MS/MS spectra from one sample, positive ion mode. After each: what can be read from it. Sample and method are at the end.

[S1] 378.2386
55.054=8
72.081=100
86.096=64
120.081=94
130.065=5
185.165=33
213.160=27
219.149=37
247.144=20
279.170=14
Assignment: Tentatively Val-Phe-Ile, CCC(C)C(NC(=O)C(Cc1ccccc1)NC(=O)C(N)C(C)C)C(=O)O or a related isomer (C20H31N3O4, [M+H]+). (p = 0.52). Observed at 4.5 min.
Peak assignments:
55.054 C4H7+
72.081 C4H10N+
86.096 C5H12N+
120.081 C8H10N+
130.065 C9H8N+
185.165 C10H21N2O+
213.160 C11H21N2O2+
219.149 C13H19N2O+
247.144 C14H19N2O2+
279.170 C15H23N2O3+ (C5H9NO lost)

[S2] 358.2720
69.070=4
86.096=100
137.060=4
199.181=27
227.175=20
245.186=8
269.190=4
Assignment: C18H36N3O4+; most likely C18H35N3O4 as [M+H]+. No structure assigned. (p = 0.98). Observed at 4.5 min.
Possible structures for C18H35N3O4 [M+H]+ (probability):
15% Leu-leu-leu, CC(C)CC(N)C(=O)NC(CC(C)C)C(=O)NC(CC(C)C)C(=O)O
4% Ile-Ile-Ile, CCC(C)C(N)C(=O)NC(C(=O)NC(C(=O)O)C(C)CC)C(C)CC
81% other
Peak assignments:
69.070 C5H9+
86.096 C5H12N+
199.181 C11H23N2O+
227.175 C12H23N2O2+
245.186 C12H25N2O3+

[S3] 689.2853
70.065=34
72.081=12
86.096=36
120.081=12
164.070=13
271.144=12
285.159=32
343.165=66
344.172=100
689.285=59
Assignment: By mass alone: 120.081 C8H10N+, 86.096 C5H12N+, 72.081 C4H10N+, 70.065 C4H8N+. Commonly read as 86.096 (leucine or isoleucine immonium), 70.065 (proline immonium), though other structures fit. Observed at 4.5 min.

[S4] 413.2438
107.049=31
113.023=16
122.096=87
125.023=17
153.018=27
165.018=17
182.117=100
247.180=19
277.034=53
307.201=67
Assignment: Tentative composition C24H33N2O4+. (p = 0.65). Observed at 4.5 min.
Peak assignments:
107.049 C7H7O+
113.023 C5H5O3+
122.096 C8H12N+
125.023 C6H5O3+
153.018 C7H5O4+
165.018 C8H5O4+
182.117 C10H16NO2+
247.180 C15H23N2O+
307.201 C17H27N2O3+

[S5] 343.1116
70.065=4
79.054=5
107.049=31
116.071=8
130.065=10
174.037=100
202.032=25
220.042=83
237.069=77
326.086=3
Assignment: Tentative composition C18H19N2O3S+. (p = 0.55). Observed at 4.5 min.
Peak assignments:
70.065 C4H8N+
79.054 C6H7+
107.049 C7H7O+
116.071 C5H10NO2+
130.065 C9H8N+
174.037 C10H8NS+
202.032 C11H8NOS+
220.042 C11H10NO2S+
237.069 C11H13N2O2S+

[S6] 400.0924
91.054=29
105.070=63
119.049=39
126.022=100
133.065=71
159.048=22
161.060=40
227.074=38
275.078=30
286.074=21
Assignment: By mass alone: 105.070 C8H9+, 91.054 C7H7+. Commonly read as 91.054 (benzyl or tropylium), though other structures fit. Observed at 4.5 min.

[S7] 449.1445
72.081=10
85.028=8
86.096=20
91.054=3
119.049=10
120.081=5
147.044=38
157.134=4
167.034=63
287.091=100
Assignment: Neutral losses: C6H10O5 to 287.091. By mass alone: 86.096 C5H12N+, 85.028 C4H5O2+, 72.081 C4H10N+. Commonly read as 86.096 (leucine or isoleucine immonium), though other structures fit. Observed at 4.5 min.

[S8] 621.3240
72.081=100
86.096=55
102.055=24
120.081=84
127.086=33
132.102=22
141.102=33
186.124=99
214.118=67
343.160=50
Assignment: Tentative composition C29H45N6O9+. (p = 0.64). Observed at 4.5 min.
Possible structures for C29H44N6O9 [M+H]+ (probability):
7% CC(N)C(=O)NC(Cc1ccccc1)C(=O)NC(CCC(=O)O)C(=O)NC(C(=O)NC(C(=O)NCC(=O)O)C(C)C)C(C)C
5% CCC(C)C(NC(=O)C(NC(=O)C(N)CC(N)=O)C(C)C)C(=O)NC(CCC(=O)O)C(=O)NC(Cc1ccccc1)C(=O)O (in silico)
88% other
Peak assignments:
72.081 C4H10N+
86.096 C5H12N+
102.055 C4H8NO2+
120.081 C8H10N+
127.086 C6H11N2O+
132.102 C6H14NO2+
141.102 C7H13N2O+
186.124 C8H16N3O2+
214.118 C9H16N3O3+
343.160 C14H23N4O6+

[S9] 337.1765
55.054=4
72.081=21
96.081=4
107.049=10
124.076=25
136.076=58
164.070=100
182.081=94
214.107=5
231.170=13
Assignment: Tentative composition C17H25N2O5+. This ion alone may not settle the call. (p = 0.89). Observed at 4.5 min.
Peak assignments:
55.054 C4H7+
72.081 C4H10N+
96.081 C6H10N+
107.049 C7H7O+
124.076 C7H10NO+
136.076 C8H10NO+
164.070 C9H10NO2+
182.081 C9H12NO3+
214.107 C10H16NO4+

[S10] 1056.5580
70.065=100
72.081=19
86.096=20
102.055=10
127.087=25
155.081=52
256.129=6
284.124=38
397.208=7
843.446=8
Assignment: Tentative composition C46H78N11O17+. (p = 0.60). Observed at 4.5 min.
Peak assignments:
70.065 C4H8N+
72.081 C4H10N+
86.096 C5H12N+
102.055 C4H8NO2+
127.087 C6H11N2O+
155.081 C7H11N2O2+
284.124 C12H18N3O5+

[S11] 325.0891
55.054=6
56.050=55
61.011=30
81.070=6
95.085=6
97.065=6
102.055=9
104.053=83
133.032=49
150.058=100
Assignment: C11H21N2O5S2+; most likely C11H20N2O5S2 as [M+H]+. No structure assigned. Class: Carboxylic acids and derivatives. (p = 0.74). Observed at 4.6 min.
Possible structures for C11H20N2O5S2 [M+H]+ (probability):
30% CSCCC(NC(=O)NC(CCSC)C(=O)O)C(=O)O
70% other
Peak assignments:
55.054 C4H7+
56.050 C3H6N+
61.011 C2H5S+
81.070 C6H9+
95.085 C7H11+
97.065 C6H9O+
102.055 C4H8NO2+
104.053 C4H10NS+
133.032 C5H9O2S+
150.058 C5H12NO2S+

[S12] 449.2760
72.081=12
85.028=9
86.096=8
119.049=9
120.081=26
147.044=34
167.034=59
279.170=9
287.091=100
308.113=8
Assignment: C23H37N4O5+; most likely C23H36N4O5 as [M+H]+. No structure assigned. A better scan would help confirm this. (p = 0.85). Observed at 4.6 min.
Peak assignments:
72.081 C4H10N+
85.028 C4H5O2+
86.096 C5H12N+
119.049 C8H7O+
120.081 C8H10N+
147.044 C9H7O2+
167.034 C8H7O4+
279.170 C15H23N2O3+

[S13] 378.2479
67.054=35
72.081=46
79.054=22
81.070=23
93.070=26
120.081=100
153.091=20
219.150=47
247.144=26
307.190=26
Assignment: Tentative composition C18H36NO7+. A better scan would help confirm this. (p = 0.89). Observed at 4.6 min.
Peak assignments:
67.054 C5H7+
79.054 C6H7+
81.070 C6H9+
93.070 C7H9+
153.091 C9H13O2+
307.190 C18H27O4+ (H9NO3 lost)

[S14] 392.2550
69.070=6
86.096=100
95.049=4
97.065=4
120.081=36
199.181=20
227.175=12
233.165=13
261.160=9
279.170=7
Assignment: Tentatively Leu-Leu-Phe, CC(C)CC(N)C(=O)NC(CC(C)C)C(=O)NC(Cc1ccccc1)C(=O)O or a related isomer (C21H33N3O4, [M+H]+). A better scan would help confirm this. (p = 0.52). Observed at 4.6 min.
Possible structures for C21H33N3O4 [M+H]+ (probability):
19% Leu-Leu-Phe, CC(C)CC(N)C(=O)NC(CC(C)C)C(=O)NC(Cc1ccccc1)C(=O)O
5% Ile-Leu-Phe, CCC(C)C(N)C(=O)NC(CC(C)C)C(=O)NC(Cc1ccccc1)C(=O)O
4% Leu-Ile-Phe, CCC(C)C(NC(=O)C(N)CC(C)C)C(=O)NC(Cc1ccccc1)C(=O)O
3% Ile-Ile-Phe, CCC(C)C(N)C(=O)NC(C(=O)NC(Cc1ccccc1)C(=O)O)C(C)CC
69% other
Peak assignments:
69.070 C5H9+
86.096 C5H12N+
95.049 C6H7O+
97.065 C6H9O+
120.081 C8H10N+
199.181 C11H23N2O+
227.175 C12H23N2O2+
233.165 C14H21N2O+
261.160 C15H21N2O2+
279.170 C15H23N2O3+

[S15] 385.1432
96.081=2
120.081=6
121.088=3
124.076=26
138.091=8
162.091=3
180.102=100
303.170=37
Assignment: Formula candidates: C17H25N2O6S+ (100% of fragment height). Top candidate: [M+H]+ of C17H24N2O6S. Under C17H25N2O6S+: assigned ions: 303.170 C17H23N2O3+, 180.102 C10H14NO2+, 138.091 C8H12NO+, 124.076 C7H10NO+, 120.081 C8H10N+. Observed at 4.6 min.

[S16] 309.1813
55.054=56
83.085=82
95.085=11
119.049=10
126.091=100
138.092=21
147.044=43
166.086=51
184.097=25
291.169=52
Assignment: Tentative composition C16H25N2O4+. The call may need more than this one scan. (p = 0.71). Observed at 4.6 min.
Peak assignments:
55.054 C4H7+
83.085 C6H11+
95.085 C7H11+
119.049 C8H7O+
126.091 C7H12NO+
138.092 C8H12NO+
147.044 C9H7O2+
166.086 C9H12NO2+
184.097 C9H14NO3+
291.169 C16H23N2O3+ (H2O lost)

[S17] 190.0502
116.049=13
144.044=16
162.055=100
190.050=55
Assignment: Likely Kynurenic acid, O=C(O)c1cc(=O)c2ccccc2[nH]1 (C10H7NO3, [M+H]+). (p = 0.79). Observed at 4.6 min.
Possible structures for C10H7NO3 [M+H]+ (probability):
79% Kynurenic acid, O=C(O)c1cc(=O)c2ccccc2[nH]1
5% 8-hydroxy-2-quinolinecarboxylic acid, O=C(O)c1ccc2cccc(O)c2n1
16% other
Peak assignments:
116.049 C8H6N+ (C2H2O3 lost)
144.044 C9H6NO+ (CH2O2 lost)
162.055 C9H8NO2+ (CO lost)
190.050 precursor

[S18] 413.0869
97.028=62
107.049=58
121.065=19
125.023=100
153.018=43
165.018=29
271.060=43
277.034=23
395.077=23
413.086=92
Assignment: Neutral losses: H2O to 395.077. Formula candidates: C21H17O9+ (97% of fragment height). Under C21H17O9+: peaks explained: 395.077 C21H15O8+, 277.034 C13H9O7+, 271.060 C15H11O5+, 165.018 C8H5O4+, 153.018 C7H5O4+, 125.023 C6H5O3+, 121.065 C8H9O+, 107.049 C7H7O+, 97.028 C5H5O2+. Observed at 4.6 min.

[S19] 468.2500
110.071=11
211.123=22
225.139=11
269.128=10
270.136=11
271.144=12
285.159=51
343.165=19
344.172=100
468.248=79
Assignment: Tentative composition C26H34N3O5+. The call may need more than this one scan. (p = 0.73). Observed at 4.6 min.
Peak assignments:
110.071 C5H8N3+
211.123 C14H15N2+
225.139 C15H17N2+
269.128 C16H17N2O2+
270.136 C16H18N2O2+•
271.144 C16H19N2O2+
285.159 C17H21N2O2+
343.165 C19H23N2O4+
344.172 C19H24N2O4+•
468.248 precursor

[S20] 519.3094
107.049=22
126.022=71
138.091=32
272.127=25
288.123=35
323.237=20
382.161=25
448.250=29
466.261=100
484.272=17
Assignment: Tentatively CC(CC(=O)NCCS(=O)(=O)O)C1CCC2C3C(O)CC4CC(O)CCC4(C)C3CC(O)C12C or a related isomer (C25H43NO7S, [M+NH4]+). (p = 0.69). Observed at 4.6 min.
Possible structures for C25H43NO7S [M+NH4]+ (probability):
6% CC(CC(=O)NCCS(=O)(=O)O)C1CCC2C3C(O)CC4CC(O)CCC4(C)C3CC(O)C12C
5% CC(CC(=O)NCCS(=O)(=O)O)C1CCC2C3C(O)C(O)C4CC(O)CCC4(C)C3CCC12C (in silico)
89% other
Peak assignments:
107.049 C7H7O+
126.022 C2H8NO3S+
138.091 C8H12NO+
272.127 C16H18NO3+
448.250 C25H38NO4S+ (H9NO3 lost)
466.261 C25H40NO5S+ (2 H2O + NH3 lost)
484.272 C25H42NO6S+ (H2O + NH3 lost)

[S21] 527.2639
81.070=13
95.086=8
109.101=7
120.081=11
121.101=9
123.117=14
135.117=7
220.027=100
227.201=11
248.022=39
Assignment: By mass alone: 135.117 C10H15+, 123.117 C9H15+, 121.101 C9H13+, 120.081 C8H10N+, 109.101 C8H13+, 95.086 C7H11+, 81.070 C6H9+. Observed at 4.7 min.

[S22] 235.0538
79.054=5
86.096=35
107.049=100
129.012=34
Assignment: Tentative composition C11H11N2O2S+. (p = 0.64). Observed at 4.7 min.
Peak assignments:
79.054 C6H7+
107.049 C7H7O+
129.012 C4H5N2OS+

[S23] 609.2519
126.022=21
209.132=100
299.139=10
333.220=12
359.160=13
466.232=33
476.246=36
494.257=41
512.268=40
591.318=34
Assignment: Tentative composition C26H45N2O10S2+. A better scan would help confirm this. (p = 0.74). Observed at 4.7 min.
Possible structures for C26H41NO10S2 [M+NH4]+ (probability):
7% CC(CCC(=O)NCCS(=O)(=O)O)C1CCC2C3C(=O)CC4CC(=O)CCC4(C)C3CC(OS(=O)(=O)O)C12C (in silico)
3% CC(CCC(=O)NCCS(=O)(=O)O)C1CCC2C3C(OS(=O)(=O)O)CC4=CC(=O)CCC4(C)C3CC(O)C12C (in silico)
90% other
Peak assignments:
126.022 C2H8NO3S+
299.139 C17H19N2O3+
512.268 C26H42NO7S+ (H3NO3S lost)

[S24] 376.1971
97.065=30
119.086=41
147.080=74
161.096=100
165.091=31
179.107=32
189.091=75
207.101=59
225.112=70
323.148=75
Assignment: Tentative composition C17H30NO8+. (p = 0.69). Observed at 4.7 min.
Peak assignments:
97.065 C6H9O+
119.086 C9H11+
147.080 C10H11O+
161.096 C11H13O+
165.091 C10H13O2+
179.107 C11H15O2+
189.091 C12H13O2+
225.112 C12H17O4+
323.148 C17H23O6+ (2 H2O + NH3 lost)

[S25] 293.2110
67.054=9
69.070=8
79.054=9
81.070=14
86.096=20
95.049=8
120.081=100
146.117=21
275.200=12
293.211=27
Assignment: Neutral losses: H2O to 275.200. By mass alone: 86.096 C5H12N+, 81.070 C6H9+, 79.054 C6H7+, 69.070 C5H9+, 67.054 C5H7+. Commonly read as 86.096 (leucine or isoleucine immonium), though other structures fit. Observed at 4.7 min.

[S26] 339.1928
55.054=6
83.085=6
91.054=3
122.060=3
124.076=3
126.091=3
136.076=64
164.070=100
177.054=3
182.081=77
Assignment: By mass alone: 136.076 C8H10NO+, 83.085 C6H11+, 55.054 C4H7+. Commonly read as 136.076 (tyrosine immonium), though other structures fit. Observed at 4.7 min.

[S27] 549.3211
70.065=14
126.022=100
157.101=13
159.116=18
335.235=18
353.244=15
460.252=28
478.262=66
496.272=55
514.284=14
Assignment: C26H49N2O8S+; most likely C26H45NO8S as [M+NH4]+. No structure assigned. (p = 0.82). Observed at 4.8 min.
Possible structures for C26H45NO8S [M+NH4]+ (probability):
7% CC(CCC(=O)NCCS(=O)(=O)O)C1CCC2(O)C3C(O)CC4CC(O)CC(O)C4(C)C3CCC12C
4% CC(CCC(=O)NCCS(=O)(=O)O)C1CCC2C3C(O)CC4C(O)C(O)CCC4(C)C3CC(O)C12C
89% other
Peak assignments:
70.065 C4H8N+
126.022 C2H8NO3S+
157.101 C12H13+
159.116 C12H15+
353.244 C19H33N2O4+
460.252 C26H38NO4S+ (H11NO4 lost)
478.262 C26H40NO5S+ (H9NO3 lost)
496.272 C26H42NO6S+ (2 H2O + NH3 lost)
514.284 C26H44NO7S+ (H2O + NH3 lost)

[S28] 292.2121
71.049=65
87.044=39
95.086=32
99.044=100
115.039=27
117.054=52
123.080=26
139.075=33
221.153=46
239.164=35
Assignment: A weak lead: FA 14:1;O3, C14H26O5, [M+NH4]+. (p = 0.72). Observed at 4.8 min.
Peak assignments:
71.049 C4H7O+
87.044 C4H7O2+
95.086 C7H11+
99.044 C5H7O2+
115.039 C5H7O3+
117.054 C5H9O3+
123.080 C8H11O+
139.075 C8H11O2+
221.153 C14H21O2+ (H9NO3 lost)
239.164 C14H23O3+ (2 H2O + NH3 lost)

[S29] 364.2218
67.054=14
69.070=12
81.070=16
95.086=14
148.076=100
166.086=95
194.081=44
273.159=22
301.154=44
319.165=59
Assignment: Neutral losses: C2H7N to 319.165, C3H9NO2 to 273.159. By mass alone: 95.086 C7H11+, 81.070 C6H9+, 69.070 C5H9+, 67.054 C5H7+. Formula candidates: C19H30N3O4+ (97% of fragment height). Observed at 4.8 min.

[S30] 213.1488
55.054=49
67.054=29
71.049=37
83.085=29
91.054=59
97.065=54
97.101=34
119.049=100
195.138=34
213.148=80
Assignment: The ion is C12H21O3+. (p = 1.00). Observed at 4.8 min.
Peak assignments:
55.054 C4H7+
67.054 C5H7+
71.049 C4H7O+
83.085 C6H11+
91.054 C7H7+
97.065 C6H9O+
97.101 C7H13+
195.138 C12H19O2+ (H2O lost)
213.148 precursor

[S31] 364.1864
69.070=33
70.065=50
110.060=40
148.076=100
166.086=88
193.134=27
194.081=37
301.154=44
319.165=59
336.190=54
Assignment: Neutral losses: CO to 336.190, CH3NO to 319.165. Formula candidates: C18H26N3O5+ (96% of fragment height). Top candidate: [M+H]+ of C18H25N3O5. Under C18H26N3O5+: assigned ions: 336.190 C17H26N3O4+, 319.165 C17H23N2O4+, 301.154 C17H21N2O3+, 194.081 C10H12NO3+, 193.134 C11H17N2O+, 166.086 C9H12NO2+, 148.076 C9H10NO+, 110.060 C6H8NO+, 70.065 C4H8N+, 69.070 C5H9+. Observed at 4.8 min.

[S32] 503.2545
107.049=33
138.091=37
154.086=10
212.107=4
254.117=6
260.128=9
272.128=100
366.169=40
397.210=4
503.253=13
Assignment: Tentative composition C30H35N2O5+. (p = 0.64). Observed at 4.8 min.
Peak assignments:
107.049 C7H7O+
138.091 C8H12NO+
154.086 C8H12NO2+
212.107 C14H14NO+
254.117 C16H16NO2+
260.128 C15H18NO3+
272.128 C16H18NO3+
366.169 C22H24NO4+
503.253 precursor

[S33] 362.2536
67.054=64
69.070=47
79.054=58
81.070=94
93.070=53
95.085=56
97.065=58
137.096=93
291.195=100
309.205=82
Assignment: Tentatively delta14-9-PhytoF, CCC(O)C=CC(O)C1CC(O)C(CCCCCCCC(=O)O)O1 or a related isomer (C18H32O6, [M+NH4]+). (p = 0.52). Observed at 4.8 min.
Possible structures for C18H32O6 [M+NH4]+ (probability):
12% delta14-10-PhytoF, CCC(O)C=CC1OC(C(O)CCCCCCCC(=O)O)CC1O
6% delta14-9-PhytoF, CCC(O)C=CC(O)C1CC(O)C(CCCCCCCC(=O)O)O1
6% FA 18:2+4O, CCC(O)C1CC(O)C(C=CC(O)CCCCCCCC(=O)O)O1
5% delta10-13-PhytoF, CCC1OC(C(O)C=CC(O)CCCCCCCC(=O)O)CC1O
71% other
Peak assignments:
67.054 C5H7+
69.070 C5H9+
79.054 C6H7+
81.070 C6H9+
93.070 C7H9+
95.085 C7H11+
97.065 C6H9O+
137.096 C9H13O+
291.195 C18H27O3+ (H9NO3 lost)
309.205 C18H29O4+ (2 H2O + NH3 lost)

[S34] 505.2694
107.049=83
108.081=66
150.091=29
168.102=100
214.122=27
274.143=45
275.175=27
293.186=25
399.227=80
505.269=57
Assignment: Tentative composition C30H37N2O5+. (p = 0.77). Observed at 4.9 min.
Peak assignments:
107.049 C7H7O+
108.081 C7H10N+
150.091 C9H12NO+
168.102 C9H14NO2+
214.122 C14H16NO+
274.143 C16H20NO3+
275.175 C16H23N2O2+
293.186 C16H25N2O3+
399.227 C23H31N2O4+
505.269 precursor

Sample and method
Source: Mus musculus
Instrument: Q Exactive
Dataset: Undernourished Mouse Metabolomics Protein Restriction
